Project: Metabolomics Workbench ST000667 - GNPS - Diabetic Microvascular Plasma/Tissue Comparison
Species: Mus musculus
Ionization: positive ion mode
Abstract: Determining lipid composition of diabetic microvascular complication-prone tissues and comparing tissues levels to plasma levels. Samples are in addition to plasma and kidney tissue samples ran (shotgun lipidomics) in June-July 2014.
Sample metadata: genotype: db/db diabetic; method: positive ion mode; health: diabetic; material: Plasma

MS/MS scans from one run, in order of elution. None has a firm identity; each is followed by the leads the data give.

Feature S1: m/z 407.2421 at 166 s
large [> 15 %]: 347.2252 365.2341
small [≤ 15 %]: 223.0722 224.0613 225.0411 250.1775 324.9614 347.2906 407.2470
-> Precursor loses C2H2O to 365.2341. Tentative formulas, best first: C24H31N4O2+ (score 0.38, explains 71%).

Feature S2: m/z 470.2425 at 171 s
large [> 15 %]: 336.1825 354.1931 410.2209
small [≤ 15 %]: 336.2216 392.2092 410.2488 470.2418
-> Tentative formulas, best first: C29H32N3O3+ (score 0.15, explains 100%).

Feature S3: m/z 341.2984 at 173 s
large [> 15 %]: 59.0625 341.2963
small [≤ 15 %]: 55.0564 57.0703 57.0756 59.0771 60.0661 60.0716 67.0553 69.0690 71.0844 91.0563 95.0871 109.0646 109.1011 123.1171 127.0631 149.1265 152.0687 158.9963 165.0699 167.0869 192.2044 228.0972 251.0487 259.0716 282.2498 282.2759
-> By mass alone: 123.1171 C9H15+, 109.1011 C8H13+, 69.0690 C5H9+, 67.0553 C5H7+, 57.0703 C4H9+.

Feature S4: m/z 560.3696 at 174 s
large [> 15 %]: 501.2958 [C24H47NaO7P+] 560.3660 [C27H56NNaO7P+ precursor]
small [≤ 15 %]: 59.0640 104.1054 146.9919 186.9935 193.0182 195.0352 339.2905 [C21H39O3+] 340.2114 355.3108 427.0227 455.3240 500.2396 525.3771
-> Best ion formula, uncertain: C27H56NNaO7P+. Another ion of the same compound would help confirm this.

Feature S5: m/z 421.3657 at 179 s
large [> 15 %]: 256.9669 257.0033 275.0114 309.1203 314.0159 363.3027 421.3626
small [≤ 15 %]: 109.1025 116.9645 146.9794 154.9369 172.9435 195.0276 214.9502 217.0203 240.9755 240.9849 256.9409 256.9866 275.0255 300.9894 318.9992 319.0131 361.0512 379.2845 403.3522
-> Best ion formula, uncertain: C27H49O3+. This scan alone may not settle the call.

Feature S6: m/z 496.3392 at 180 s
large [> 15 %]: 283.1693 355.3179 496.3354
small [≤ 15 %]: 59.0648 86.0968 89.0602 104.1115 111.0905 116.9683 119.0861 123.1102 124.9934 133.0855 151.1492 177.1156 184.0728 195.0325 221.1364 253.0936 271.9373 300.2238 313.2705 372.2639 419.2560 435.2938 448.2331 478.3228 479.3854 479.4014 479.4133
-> By mass alone: 119.0861 C9H11+, 89.0602 C4H9O2+.

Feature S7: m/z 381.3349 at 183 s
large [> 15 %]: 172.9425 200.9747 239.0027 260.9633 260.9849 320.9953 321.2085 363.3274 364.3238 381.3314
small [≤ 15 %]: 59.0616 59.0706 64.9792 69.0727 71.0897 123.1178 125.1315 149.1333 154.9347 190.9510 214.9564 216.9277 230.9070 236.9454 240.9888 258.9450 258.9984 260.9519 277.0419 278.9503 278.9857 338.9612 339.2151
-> Precursor loses H2O to 363.3274. By mass alone: 149.1333 C11H17+, 125.1315 C9H17+, 123.1178 C9H15+.

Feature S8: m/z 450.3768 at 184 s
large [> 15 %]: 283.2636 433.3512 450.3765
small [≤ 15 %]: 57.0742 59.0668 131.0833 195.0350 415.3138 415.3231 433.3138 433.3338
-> Precursor loses NH3 to 433.3512.

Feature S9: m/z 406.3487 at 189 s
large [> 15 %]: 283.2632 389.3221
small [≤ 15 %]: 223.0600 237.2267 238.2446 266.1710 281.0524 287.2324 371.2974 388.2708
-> Best ion formula, uncertain: C22H48NO5+.

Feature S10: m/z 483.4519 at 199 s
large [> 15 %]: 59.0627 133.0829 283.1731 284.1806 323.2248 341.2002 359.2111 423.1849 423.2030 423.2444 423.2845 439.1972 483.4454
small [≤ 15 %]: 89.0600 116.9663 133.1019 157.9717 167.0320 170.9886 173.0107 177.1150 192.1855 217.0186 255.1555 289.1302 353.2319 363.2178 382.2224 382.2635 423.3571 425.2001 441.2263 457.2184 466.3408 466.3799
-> By mass alone: 133.1019 C10H13+, 89.0600 C4H9O2+.

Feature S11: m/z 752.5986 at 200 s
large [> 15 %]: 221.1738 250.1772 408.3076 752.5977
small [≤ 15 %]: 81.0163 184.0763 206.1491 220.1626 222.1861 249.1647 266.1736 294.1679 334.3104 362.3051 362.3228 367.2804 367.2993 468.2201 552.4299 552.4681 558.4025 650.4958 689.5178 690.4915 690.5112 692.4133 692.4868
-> Tentative formulas, best first: C44H82NO8+ (score 0.49, explains 73%); C42H83NNaO8+ (score 0.09, explains 76%).

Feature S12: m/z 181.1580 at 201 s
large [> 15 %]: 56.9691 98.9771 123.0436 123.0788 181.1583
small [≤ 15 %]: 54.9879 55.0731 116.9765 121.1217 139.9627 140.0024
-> Best ion formula, uncertain: C12H21O+. Possibly formed in the source. Much of the strong signal is not assigned to this ion.

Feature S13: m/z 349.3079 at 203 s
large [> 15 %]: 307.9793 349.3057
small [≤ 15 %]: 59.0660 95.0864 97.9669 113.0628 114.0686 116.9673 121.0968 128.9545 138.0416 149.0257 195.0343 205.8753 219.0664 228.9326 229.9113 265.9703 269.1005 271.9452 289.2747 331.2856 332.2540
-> By mass alone: 121.0968 C4H13N2O2+, 95.0864 C7H11+.

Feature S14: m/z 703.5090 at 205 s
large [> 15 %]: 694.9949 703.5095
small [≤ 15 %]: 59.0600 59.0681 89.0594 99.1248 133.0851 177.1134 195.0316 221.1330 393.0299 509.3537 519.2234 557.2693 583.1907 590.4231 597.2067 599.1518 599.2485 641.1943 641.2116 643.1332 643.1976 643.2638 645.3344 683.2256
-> By mass alone: 89.0594 C4H9O2+, 59.0600 C2H7N2+.

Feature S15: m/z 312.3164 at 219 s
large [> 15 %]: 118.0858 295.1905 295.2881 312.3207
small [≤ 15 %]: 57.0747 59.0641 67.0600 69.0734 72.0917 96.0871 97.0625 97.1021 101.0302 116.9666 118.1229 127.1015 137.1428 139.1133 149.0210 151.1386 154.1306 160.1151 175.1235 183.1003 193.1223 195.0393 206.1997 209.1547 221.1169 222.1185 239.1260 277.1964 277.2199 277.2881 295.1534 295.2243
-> By mass alone: 97.1021 C7H13+.

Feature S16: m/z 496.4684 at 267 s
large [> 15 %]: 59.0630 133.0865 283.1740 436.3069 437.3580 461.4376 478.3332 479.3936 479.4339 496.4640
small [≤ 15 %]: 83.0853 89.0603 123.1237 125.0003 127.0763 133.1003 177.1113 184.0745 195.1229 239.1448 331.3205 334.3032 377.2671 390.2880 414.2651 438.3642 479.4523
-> By mass alone: 133.0865 C6H13O3+, 89.0603 C4H9O2+. Often a marker: 133.0865 (polyethylene glycol unit); isomers are possible.
